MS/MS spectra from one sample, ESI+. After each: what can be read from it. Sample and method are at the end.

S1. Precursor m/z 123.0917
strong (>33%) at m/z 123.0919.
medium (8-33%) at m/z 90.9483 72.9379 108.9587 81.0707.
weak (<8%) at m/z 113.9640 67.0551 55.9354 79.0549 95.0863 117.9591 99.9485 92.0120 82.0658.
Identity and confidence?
Reads as inorganic or metal-containing ion. A better scan would help confirm this. (p = 0.78). RT 38.4 min.

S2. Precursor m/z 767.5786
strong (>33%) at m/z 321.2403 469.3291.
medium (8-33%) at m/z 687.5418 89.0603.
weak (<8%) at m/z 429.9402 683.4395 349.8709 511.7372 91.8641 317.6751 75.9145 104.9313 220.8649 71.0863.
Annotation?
Fragments with one fitting formula: 89.0603 C4H9O2+, 71.0863 C5H11+. No confident formula. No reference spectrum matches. RT 38.4 min.

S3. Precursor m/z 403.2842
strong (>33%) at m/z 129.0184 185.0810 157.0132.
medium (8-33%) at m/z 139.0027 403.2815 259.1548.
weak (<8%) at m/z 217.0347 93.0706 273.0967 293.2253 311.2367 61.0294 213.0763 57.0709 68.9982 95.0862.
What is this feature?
Fragments with one fitting formula: 129.0184 C5H5O4+, 93.0706 C7H9+. No confident formula. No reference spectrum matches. RT 38.9 min.

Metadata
Instrument: Q Exactive
Study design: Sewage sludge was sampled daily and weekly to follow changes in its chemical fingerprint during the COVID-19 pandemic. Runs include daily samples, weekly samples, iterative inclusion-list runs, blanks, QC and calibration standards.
Material: sewage sludge
Method: iterative inclusion list acquisition
Title: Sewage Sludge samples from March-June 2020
